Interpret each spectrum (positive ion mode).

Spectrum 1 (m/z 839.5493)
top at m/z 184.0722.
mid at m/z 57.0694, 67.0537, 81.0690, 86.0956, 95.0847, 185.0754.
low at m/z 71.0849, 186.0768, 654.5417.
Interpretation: By mass alone: 95.0847 C7H11+, 86.0956 C5H12N+, 81.0690 C6H9+, 71.0849 C5H11+, 67.0537 C5H7+, 57.0694 C4H9+. Retention 15.9 min.

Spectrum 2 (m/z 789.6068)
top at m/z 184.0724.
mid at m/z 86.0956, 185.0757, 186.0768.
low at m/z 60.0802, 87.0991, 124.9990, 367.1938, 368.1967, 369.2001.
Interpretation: Ion formula probably C43H86N2O8P+. Another ion of the same compound would help confirm this. Retention 15.9 min.
Peaks: m/z 184.0724 C5H15NO4P+; m/z 124.9990 C2H6O4P+; m/z 86.0956 C5H12N+; m/z 60.0802 C3H10N+

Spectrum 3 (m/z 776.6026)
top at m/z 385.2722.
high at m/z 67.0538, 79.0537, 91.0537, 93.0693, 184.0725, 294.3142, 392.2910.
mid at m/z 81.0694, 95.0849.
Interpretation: By mass alone: 95.0849 C7H11+, 93.0693 C7H9+, 91.0537 C7H7+, 81.0694 C6H9+, 79.0537 C6H7+, 67.0538 C5H7+. Retention 16.0 min.

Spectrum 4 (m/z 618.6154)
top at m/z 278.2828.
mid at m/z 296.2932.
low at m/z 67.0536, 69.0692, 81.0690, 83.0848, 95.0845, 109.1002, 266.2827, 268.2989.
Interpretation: Tentatively the lipid Cer 41:1;O2 (C41H81NO3, [M+H-H2O]+). Retention 16.0 min.
Peaks: m/z 296.2932 C19H38NO+; m/z 278.2828 C19H36N+; m/z 268.2989 C18H38N+; m/z 266.2827 C18H36N+; m/z 109.1002 C8H13+; m/z 95.0845 C7H11+; m/z 83.0848 C6H11+; m/z 81.0690 C6H9+; m/z 69.0692 C5H9+; m/z 67.0536 C5H7+

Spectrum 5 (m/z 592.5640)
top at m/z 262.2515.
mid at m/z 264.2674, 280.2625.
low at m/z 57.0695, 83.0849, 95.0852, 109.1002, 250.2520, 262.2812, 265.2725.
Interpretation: Tentatively the lipid Cer 38:2;O2 (C38H73NO3, [M+H]+). Retention 16.0 min.
Peaks: m/z 280.2625 C18H34NO+; m/z 264.2674 C18H34N+; m/z 262.2515 C18H32N+; m/z 250.2520 C17H32N+; m/z 109.1002 C8H13+; m/z 95.0852 C7H11+; m/z 83.0849 C6H11+; m/z 57.0695 C4H9+

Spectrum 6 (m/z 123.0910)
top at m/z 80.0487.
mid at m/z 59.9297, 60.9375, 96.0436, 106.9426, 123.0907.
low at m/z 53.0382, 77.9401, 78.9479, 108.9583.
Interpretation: Ion formula probably C7H11N2+. The call may need more than this one scan. Retention 16.1 min.
Peaks: m/z 123.0907 precursor; m/z 80.0487 C5H6N+ (C2H5N lost); m/z 53.0382 C4H5+ (C3H6N2 lost)

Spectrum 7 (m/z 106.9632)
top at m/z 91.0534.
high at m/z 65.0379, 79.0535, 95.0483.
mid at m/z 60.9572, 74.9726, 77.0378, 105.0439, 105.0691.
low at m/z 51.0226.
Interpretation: Neutral losses: CH2O2 to 60.9572. Retention 16.1 min.

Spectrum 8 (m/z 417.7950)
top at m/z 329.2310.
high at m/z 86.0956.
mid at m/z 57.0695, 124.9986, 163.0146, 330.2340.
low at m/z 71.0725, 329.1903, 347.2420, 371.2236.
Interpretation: By mass alone: 86.0956 C5H12N+, 57.0695 C4H9+. Retention 16.1 min.

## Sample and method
MS platform: Orbitrap Fusion Lumos
Study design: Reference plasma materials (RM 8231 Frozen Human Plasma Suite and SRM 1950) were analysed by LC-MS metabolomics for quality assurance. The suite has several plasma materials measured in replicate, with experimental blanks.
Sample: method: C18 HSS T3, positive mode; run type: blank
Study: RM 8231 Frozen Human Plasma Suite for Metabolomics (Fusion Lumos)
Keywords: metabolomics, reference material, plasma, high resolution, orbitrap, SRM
